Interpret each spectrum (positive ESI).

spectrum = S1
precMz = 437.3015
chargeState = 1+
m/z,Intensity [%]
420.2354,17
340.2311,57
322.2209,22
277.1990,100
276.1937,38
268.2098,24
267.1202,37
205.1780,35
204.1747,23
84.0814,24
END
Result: Best ion formula, uncertain: C24H41N2O5+. A better scan would help confirm this. It comes off at 9.9 min.

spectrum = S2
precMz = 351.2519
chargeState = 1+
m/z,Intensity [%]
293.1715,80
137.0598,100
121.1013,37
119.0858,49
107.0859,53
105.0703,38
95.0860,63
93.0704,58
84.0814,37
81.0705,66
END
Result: Low-mass fragments fit 121.1013 C9H13+, 119.0858 C9H11+, 107.0859 C8H11+, 105.0703 C8H9+, 95.0860 C7H11+, 93.0704 C7H9+, 84.0814 C5H10N+, 81.0705 C6H9+. Commonly read as 84.0814 (lysine or pipecolate immonium), though other structures fit. It comes off at 9.5 min.

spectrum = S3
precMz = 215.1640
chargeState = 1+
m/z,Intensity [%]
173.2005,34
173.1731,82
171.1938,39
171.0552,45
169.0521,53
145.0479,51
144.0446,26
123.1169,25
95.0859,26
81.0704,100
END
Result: Best ion formula, uncertain: C12H23O3+. Much of the strong signal is not assigned to this ion. It comes off at 9.7 min.

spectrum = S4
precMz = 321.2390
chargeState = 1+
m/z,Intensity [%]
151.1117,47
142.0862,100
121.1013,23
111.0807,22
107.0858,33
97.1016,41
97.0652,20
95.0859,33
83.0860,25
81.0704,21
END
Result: Candidate ion formulas, none certain: C15H33N2O5+ (96% of fragment height). If right, neutral C15H32N2O5, [M+H]+. Assuming C15H33N2O5+: main product ions: 151.1117 C10H15O+, 142.0862 C7H12NO2+, 121.1013 C9H13+, 111.0807 C7H11O+, 107.0858 C8H11+, 97.1016 C7H13+, 97.0652 C6H9O+, 95.0859 C7H11+, 83.0860 C6H11+, 81.0704 C6H9+. It comes off at 9.3 min.

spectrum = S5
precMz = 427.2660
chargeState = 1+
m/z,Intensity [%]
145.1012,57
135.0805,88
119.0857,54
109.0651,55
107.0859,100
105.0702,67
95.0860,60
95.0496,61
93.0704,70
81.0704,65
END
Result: Low-mass fragments fit 145.1012 C11H13+, 135.0805 C9H11O+, 119.0857 C9H11+, 109.0651 C7H9O+, 107.0859 C8H11+, 105.0702 C8H9+, 95.0860 C7H11+, 95.0496 C6H7O+, 93.0704 C7H9+, 81.0704 C6H9+. Candidate ion formulas, none certain: C27H39O2S+ (100% of fragment height); C21H40NaO7+ (96% of fragment height). It comes off at 9.8 min.

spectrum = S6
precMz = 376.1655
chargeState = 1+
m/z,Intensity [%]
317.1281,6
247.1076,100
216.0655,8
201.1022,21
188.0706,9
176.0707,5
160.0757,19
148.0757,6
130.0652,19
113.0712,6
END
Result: Best ion formula, uncertain: C22H22N3O3+. Confidence 0.65. It comes off at 9.6 min.
Peaks:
  113.0712 C5H9N2O+
  130.0652 C9H8N+
  148.0757 C9H10NO+
  160.0757 C10H10NO+
  176.0707 C10H10NO2+
  188.0706 C11H10NO2+
  201.1022 C12H13N2O+
  216.0655 C12H10NO3+
  247.1076 C13H15N2O3+
  317.1281 C20H17N2O2+ loss of C2H5NO
Possible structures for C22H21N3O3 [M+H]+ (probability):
  CN1C(=O)C(Cc2c[nH]c3ccccc23)N(C)C(=O)C1=Cc1cccc(O)c1 (in silico) 11%
  not listed 89%

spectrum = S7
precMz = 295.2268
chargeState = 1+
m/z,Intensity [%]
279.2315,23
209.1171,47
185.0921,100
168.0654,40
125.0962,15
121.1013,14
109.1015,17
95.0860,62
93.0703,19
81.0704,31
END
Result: Composition C18H31O3+; not identified further. Confidence 0.98. It comes off at 9.7 min.
Peaks:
  81.0704 C6H9+
  93.0703 C7H9+
  95.0860 C7H11+
  109.1015 C8H13+
  121.1013 C9H13+
  125.0962 C8H13O+
  209.1171 C12H17O3+ loss of C6H14

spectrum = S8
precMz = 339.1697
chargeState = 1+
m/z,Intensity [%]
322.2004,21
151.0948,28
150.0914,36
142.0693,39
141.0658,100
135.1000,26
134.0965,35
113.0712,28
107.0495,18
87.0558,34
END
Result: Low-mass fragments fit 150.0914 C9H12NO+, 141.0658 C6H9N2O2+, 134.0965 C9H12N+, 113.0712 C5H9N2O+, 107.0495 C7H7O+, 87.0558 C3H7N2O+. It comes off at 9.4 min.

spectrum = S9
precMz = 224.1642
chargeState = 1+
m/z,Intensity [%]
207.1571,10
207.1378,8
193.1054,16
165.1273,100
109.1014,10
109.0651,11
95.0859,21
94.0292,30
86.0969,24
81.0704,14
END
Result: Best ion formula, uncertain: C13H22NO2+. Confidence 0.88. It comes off at 9.9 min.
Peaks:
  81.0704 C6H9+
  86.0969 C5H12N+
  94.0292 C5H4NO+
  95.0859 C7H11+
  109.0651 C7H9O+
  109.1014 C8H13+
  165.1273 C11H17O+ loss of C2H5NO
  207.1378 C13H19O2+ loss of NH3

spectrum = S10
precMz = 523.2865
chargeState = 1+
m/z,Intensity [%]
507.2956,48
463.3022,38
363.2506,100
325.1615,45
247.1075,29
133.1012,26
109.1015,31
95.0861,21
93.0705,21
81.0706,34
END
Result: Low-mass fragments fit 133.1012 C10H13+, 109.1015 C8H13+, 95.0861 C7H11+. It comes off at 9.7 min.

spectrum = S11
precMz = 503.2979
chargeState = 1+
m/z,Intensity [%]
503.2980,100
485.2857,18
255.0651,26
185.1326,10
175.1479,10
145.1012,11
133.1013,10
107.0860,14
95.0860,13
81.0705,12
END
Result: Low-mass fragments fit 145.1012 C11H13+, 133.1013 C10H13+, 107.0860 C8H11+, 95.0860 C7H11+. It comes off at 9.9 min.

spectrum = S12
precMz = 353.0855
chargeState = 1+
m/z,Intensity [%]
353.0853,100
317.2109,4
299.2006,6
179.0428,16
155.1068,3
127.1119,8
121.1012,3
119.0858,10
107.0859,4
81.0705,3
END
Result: Low-mass fragments fit 155.1068 C9H15O2+, 127.1119 C8H15O+, 121.1012 C9H13+, 119.0858 C9H11+, 107.0859 C8H11+, 81.0705 C6H9+. It comes off at 9.4 min.

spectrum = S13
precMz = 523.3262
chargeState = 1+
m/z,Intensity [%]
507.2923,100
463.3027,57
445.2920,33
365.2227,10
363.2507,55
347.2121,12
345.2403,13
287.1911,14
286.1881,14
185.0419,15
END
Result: Composition C29H47O8+; not identified further. This ion alone may not settle the call. It comes off at 9.9 min.

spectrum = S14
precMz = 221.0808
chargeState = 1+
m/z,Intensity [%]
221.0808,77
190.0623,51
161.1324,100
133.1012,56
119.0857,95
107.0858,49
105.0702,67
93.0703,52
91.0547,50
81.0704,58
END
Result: Composition C12H13O4+; not identified further. Confidence 0.97. It comes off at 9.7 min.
Peaks:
  81.0704 C6H9+
  91.0547 C7H7+
  93.0703 C7H9+
  105.0702 C8H9+
  107.0858 C8H11+
  119.0857 C9H11+
  133.1012 C10H13+ loss of C2O4
  190.0623 C11H10O3+•
  221.0808 C12H13O4+ precursor

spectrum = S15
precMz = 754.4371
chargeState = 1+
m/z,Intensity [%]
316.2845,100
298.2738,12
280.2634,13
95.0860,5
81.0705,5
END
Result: Candidate ion formulas, none certain: C39H64NO13+ (92% of fragment height). Assuming C39H64NO13+: assigned ions: 316.2845 C18H38NO3+, 298.2738 C18H36NO2+, 280.2634 C18H34NO+, 95.0860 C7H11+, 81.0705 C6H9+. It comes off at 9.7 min.

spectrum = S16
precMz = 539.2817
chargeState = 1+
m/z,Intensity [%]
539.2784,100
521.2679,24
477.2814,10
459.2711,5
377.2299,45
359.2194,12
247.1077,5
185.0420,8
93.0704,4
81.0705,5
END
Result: Losses from the precursor: C6H10O5 to 377.2299, C6H12O6 to 359.2194. Low-mass fragments fit 93.0704 C7H9+. It comes off at 9.9 min.

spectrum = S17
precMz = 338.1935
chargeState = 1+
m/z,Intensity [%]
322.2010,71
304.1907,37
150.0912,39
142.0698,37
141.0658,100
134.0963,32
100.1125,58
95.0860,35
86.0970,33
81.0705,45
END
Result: Low-mass fragments fit 134.0963 C9H12N+, 100.1125 C6H14N+, 95.0860 C7H11+, 86.0970 C5H12N+, 81.0705 C6H9+. Commonly read as 86.0970 (leucine or isoleucine immonium), though other structures fit. It comes off at 9.3 min.

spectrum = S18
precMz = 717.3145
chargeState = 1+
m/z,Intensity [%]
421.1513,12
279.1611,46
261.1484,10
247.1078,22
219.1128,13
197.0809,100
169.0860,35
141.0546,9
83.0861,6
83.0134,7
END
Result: Low-mass fragments fit 141.0546 C7H9O3+, 83.0861 C6H11+. It comes off at 9.5 min.

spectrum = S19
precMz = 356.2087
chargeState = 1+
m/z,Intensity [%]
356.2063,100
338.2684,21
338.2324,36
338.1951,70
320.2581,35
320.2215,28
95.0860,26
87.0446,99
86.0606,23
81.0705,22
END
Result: Low-mass fragments fit 95.0860 C7H11+, 87.0446 C4H7O2+, 86.0606 C4H8NO+, 81.0705 C6H9+. It comes off at 9.9 min.

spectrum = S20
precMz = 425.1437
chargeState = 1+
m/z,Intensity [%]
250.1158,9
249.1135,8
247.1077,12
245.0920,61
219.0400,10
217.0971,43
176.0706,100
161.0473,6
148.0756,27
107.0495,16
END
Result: C21H21N4O6+; most likely C21H20N4O6 as [M+H]+. No structure assigned. Confidence 0.81. It comes off at 9.4 min.
Peaks:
  107.0495 C7H7O+
  148.0756 C9H10NO+
  176.0706 C10H10NO2+
  217.0971 C12H13N2O2+
  219.0400 C10H7N2O4+
  245.0920 C13H13N2O3+
  247.1077 C13H15N2O3+
  249.1135 C15H13N4+

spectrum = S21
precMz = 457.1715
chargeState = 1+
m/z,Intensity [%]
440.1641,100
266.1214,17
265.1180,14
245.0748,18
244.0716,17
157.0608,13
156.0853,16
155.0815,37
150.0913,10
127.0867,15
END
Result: Best ion formula, uncertain: C22H25N4O7+. This ion alone may not settle the call. It comes off at 9.4 min.

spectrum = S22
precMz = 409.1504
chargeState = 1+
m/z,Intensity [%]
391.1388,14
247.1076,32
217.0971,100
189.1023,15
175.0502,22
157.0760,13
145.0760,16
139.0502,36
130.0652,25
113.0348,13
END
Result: [M+H]+ of C21H20N4O5; a weak lead is CN1C(=O)C(O)(Cc2ccccc2)NC(=O)C1Cc1c[nH]c2cccc([N+](=O)[O-])c12 or something close to it. Confidence 0.52. It comes off at 9.7 min.
Peaks:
  113.0348 C4H5N2O2+
  130.0652 C9H8N+
  139.0502 C6H7N2O2+
  145.0760 C9H9N2+
  157.0760 C10H9N2+
  175.0502 C9H7N2O2+
  189.1023 C11H13N2O+
  217.0971 C12H13N2O2+
  247.1076 C13H15N2O3+
Possible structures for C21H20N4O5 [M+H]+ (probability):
  CN1C(=O)C(O)(Cc2ccccc2)NC(=O)C1Cc1c[nH]c2cccc([N+](=O)[O-])c12 52%
  CN1C(=O)C(Cc2c[nH]c3cccc([N+](=O)[O-])c23)NC(=O)C1(O)Cc1ccccc1 (in silico) 4%
  not listed 44%

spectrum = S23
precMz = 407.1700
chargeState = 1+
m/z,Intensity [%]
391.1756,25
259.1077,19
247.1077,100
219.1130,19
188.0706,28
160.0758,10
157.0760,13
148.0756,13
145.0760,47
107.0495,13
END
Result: Low-mass fragments fit 157.0760 C10H9N2+, 148.0756 C9H10NO+, 145.0760 C9H9N2+, 107.0495 C7H7O+. It comes off at 9.4 min.

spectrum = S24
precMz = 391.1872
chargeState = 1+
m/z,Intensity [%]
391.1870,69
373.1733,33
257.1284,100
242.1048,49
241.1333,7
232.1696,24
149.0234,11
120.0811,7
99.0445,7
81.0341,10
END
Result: C20H27N2O6+; most likely C20H26N2O6 as [M+H]+. No structure assigned. Confidence 0.73. It comes off at 9.3 min.
Peaks:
  81.0341 C5H5O+
  99.0445 C5H7O2+
  120.0811 C8H10N+
  149.0234 C8H5O3+
  232.1696 C15H22NO+
  241.1333 C15H17N2O+
  242.1048 C14H14N2O2+•
  257.1284 C15H17N2O2+
  391.1870 C20H27N2O6+ precursor

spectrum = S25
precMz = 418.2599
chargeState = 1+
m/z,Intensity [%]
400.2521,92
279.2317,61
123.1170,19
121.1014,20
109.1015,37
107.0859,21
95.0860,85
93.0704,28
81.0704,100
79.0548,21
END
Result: Low-mass fragments fit 123.1170 C9H15+, 121.1014 C9H13+, 109.1015 C8H13+, 107.0859 C8H11+, 95.0860 C7H11+, 93.0704 C7H9+, 81.0704 C6H9+, 79.0548 C6H7+. It comes off at 9.8 min.

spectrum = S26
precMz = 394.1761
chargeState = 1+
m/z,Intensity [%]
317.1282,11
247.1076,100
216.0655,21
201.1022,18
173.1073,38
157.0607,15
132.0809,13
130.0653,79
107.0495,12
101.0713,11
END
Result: [M+H]+ of C22H23N3O4; a weak lead is p-Thaxtomin A, CN1C(=O)C(O)(Cc2cccc(O)c2)N(C)C(=O)C1Cc1c[nH]c2ccccc12 or something close to it. Likely class: Carboxylic acids and derivatives. Confidence 0.50. It comes off at 9.6 min.
Peaks:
  101.0713 C4H9N2O+
  107.0495 C7H7O+
  130.0653 C9H8N+
  132.0809 C9H10N+
  157.0607 C6H9N2O3+
  173.1073 C11H13N2+
  201.1022 C12H13N2O+
  216.0655 C12H10NO3+
  247.1076 C13H15N2O3+
  317.1282 C20H17N2O2+ loss of C2H7NO2
Possible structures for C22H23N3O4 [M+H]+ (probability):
  p-Thaxtomin A, CN1C(=O)C(O)(Cc2cccc(O)c2)N(C)C(=O)C1Cc1c[nH]c2ccccc12 13%
  not listed 87%

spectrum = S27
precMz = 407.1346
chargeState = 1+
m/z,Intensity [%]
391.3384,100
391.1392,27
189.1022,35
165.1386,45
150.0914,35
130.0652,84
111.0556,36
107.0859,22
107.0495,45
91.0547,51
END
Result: C21H19N4O5+; most likely C21H18N4O5 as [M+H]+. No structure assigned. A better scan would help confirm this. Confidence 0.86. It comes off at 9.3 min.
Peaks:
  91.0547 C7H7+
  107.0495 C7H7O+
  107.0859 C8H11+
  111.0556 C5H7N2O+
  130.0652 C9H8N+
  150.0914 C9H12NO+
  189.1022 C11H13N2O+

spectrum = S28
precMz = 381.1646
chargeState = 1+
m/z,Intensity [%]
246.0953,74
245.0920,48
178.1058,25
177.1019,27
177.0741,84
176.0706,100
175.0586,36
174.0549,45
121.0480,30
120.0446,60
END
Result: Unassigned. It comes off at 9.4 min.

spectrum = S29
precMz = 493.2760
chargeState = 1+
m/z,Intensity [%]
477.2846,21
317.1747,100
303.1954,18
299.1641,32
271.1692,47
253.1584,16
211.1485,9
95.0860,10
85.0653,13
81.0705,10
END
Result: Low-mass fragments fit 95.0860 C7H11+, 85.0653 C5H9O+. Candidate ion formulas, none certain: C22H41N2O10+ (79% of fragment height). It comes off at 9.9 min.

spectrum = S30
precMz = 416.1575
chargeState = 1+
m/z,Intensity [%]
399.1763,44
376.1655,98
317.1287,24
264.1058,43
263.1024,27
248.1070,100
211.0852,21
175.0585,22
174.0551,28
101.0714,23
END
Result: Low-mass fragments fit 101.0714 C4H9N2O+. It comes off at 9.4 min.

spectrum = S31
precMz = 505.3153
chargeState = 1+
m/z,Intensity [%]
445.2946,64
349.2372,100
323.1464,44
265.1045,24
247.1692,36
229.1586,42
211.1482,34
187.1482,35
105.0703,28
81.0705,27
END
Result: Losses from the precursor: C2H4O2 to 445.2946. Low-mass fragments fit 105.0703 C8H9+. It comes off at 9.9 min.

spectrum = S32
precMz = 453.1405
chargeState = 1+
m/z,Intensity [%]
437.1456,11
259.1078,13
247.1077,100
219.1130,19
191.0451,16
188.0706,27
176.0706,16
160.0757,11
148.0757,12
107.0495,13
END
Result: C22H21N4O7+; most likely C22H20N4O7 as [M+H]+. No structure assigned. Confidence 0.86. It comes off at 9.9 min.
Peaks:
  107.0495 C7H7O+
  148.0757 C9H10NO+
  160.0757 C10H10NO+
  176.0706 C10H10NO2+
  188.0706 C11H10NO2+
  191.0451 C9H7N2O3+
  219.1130 C12H15N2O2+
  247.1077 C13H15N2O3+
  259.1078 C14H15N2O3+

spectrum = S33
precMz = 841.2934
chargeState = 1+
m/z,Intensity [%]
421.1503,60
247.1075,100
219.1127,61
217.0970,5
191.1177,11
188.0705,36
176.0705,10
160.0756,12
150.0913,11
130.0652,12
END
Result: Best ion formula, uncertain: C44H41N8O10+. This ion alone may not settle the call. Confidence 0.76. It comes off at 9.5 min.
Peaks:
  130.0652 C9H8N+
  150.0913 C9H12NO+
  160.0756 C10H10NO+
  176.0705 C10H10NO2+
  188.0705 C11H10NO2+
  191.1177 C11H15N2O+
  217.0970 C12H13N2O2+
  219.1127 C12H15N2O2+
  247.1075 C13H15N2O3+

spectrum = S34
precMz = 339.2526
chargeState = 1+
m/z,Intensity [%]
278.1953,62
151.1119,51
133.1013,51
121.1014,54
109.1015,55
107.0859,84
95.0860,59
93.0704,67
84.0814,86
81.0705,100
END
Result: Low-mass fragments fit 151.1119 C10H15O+, 133.1013 C10H13+, 121.1014 C9H13+, 109.1015 C8H13+, 107.0859 C8H11+, 95.0860 C7H11+, 93.0704 C7H9+, 84.0814 C5H10N+. Commonly read as 84.0814 (lysine or pipecolate immonium), though other structures fit. It comes off at 9.5 min.

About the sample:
Organism: Streptomyces scabies
MS platform: Q Exactive
Run details: extract: methanol; medium: OBA; genotype: knockout
Title: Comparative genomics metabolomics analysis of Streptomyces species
